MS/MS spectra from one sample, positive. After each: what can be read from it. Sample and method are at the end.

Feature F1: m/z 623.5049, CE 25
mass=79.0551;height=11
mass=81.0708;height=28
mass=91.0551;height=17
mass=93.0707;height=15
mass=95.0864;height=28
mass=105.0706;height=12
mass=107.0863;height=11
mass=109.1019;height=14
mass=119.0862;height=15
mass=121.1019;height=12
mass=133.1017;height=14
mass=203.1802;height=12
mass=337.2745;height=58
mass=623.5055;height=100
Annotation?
Composition C41H67O4+; not identified further. Class: Glycerolipids. (p = 0.93). Observed at 16.4 min.
Peak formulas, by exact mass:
79.0551 C6H7+
81.0708 C6H9+
91.0551 C7H7+
93.0707 C7H9+
95.0864 C7H11+
105.0706 C8H9+
107.0863 C8H11+
109.1019 C8H13+
119.0862 C9H11+
121.1019 C9H13+
133.1017 C10H13+
203.1802 C15H23+
623.5055 C41H67O4+ (precursor)

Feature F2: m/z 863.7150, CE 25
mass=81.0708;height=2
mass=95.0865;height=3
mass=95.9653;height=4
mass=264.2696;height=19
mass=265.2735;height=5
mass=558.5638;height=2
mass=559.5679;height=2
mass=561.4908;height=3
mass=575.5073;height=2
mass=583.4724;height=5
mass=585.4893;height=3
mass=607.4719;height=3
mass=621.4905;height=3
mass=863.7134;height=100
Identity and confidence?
Composition C54H96NaO6+; not identified further. This ion alone may not settle the call. Observed at 16.4 min.

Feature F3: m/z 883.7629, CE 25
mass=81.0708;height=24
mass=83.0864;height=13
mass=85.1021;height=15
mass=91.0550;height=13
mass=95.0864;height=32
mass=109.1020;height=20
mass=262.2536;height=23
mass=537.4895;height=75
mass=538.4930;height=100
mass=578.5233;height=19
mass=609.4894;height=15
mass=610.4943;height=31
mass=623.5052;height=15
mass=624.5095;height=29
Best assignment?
Small ions: 109.1020 C8H13+, 95.0864 C7H11+, 91.0550 C7H7+, 85.1021 C6H13+, 83.0864 C6H11+, 81.0708 C6H9+. Observed at 16.4 min.

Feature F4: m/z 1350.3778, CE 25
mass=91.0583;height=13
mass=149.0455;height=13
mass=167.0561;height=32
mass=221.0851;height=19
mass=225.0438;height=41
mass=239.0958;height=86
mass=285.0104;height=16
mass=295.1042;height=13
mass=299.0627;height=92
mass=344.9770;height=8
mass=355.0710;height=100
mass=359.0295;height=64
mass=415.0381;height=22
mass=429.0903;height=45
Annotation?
Reads as siloxane background ion. (p = 0.95). Observed at 16.4 min.

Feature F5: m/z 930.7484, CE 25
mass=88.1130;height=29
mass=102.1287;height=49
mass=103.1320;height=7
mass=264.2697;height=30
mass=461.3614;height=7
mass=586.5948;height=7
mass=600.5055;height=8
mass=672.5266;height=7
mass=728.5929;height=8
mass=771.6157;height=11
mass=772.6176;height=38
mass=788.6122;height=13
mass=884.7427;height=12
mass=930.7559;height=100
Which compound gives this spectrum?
Small ions: 102.1287 C6H16N+, 88.1130 C5H14N+. Observed at 16.3 min.

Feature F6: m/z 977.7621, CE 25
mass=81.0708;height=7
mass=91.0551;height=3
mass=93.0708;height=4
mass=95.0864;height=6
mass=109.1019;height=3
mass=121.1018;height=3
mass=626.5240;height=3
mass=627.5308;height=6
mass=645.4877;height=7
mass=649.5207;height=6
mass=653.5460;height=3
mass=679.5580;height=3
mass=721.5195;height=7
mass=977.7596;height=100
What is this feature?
Composition C63H102NaO6+; not identified further. Class: Glycerolipids. This ion alone may not settle the call. (p = 0.98). Observed at 16.4 min.
Peak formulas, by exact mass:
81.0708 C6H9+
91.0551 C7H7+
93.0708 C7H9+
95.0864 C7H11+
109.1019 C8H13+
121.1018 C9H13+
649.5207 C41H70NaO4+
977.7596 C63H102NaO6+ (precursor)

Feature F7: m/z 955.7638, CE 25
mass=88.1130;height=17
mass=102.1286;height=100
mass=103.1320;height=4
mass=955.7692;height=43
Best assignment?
Tentative composition C61H102NaO6+. What was isolated is the M+2 isotope of that ion. The spectrum may be mixed. Observed at 16.4 min.

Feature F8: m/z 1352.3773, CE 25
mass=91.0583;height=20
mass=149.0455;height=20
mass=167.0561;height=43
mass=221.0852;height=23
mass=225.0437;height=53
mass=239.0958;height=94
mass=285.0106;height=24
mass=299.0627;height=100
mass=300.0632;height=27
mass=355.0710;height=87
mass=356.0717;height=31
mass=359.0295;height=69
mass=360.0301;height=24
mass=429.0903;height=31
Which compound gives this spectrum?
Reads as siloxane background ion. (p = 0.95). Observed at 16.4 min.

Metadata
MS platform: Thermo Q Exactive Plus Orbitrap
Sample: method: positive mode, reversed phase C18; run type: pooled QC; material: Liver; chromatography: Reversed phase; ACQUITY UPLC CSH C18 (100 x 2.1mm,1.7um)
Project: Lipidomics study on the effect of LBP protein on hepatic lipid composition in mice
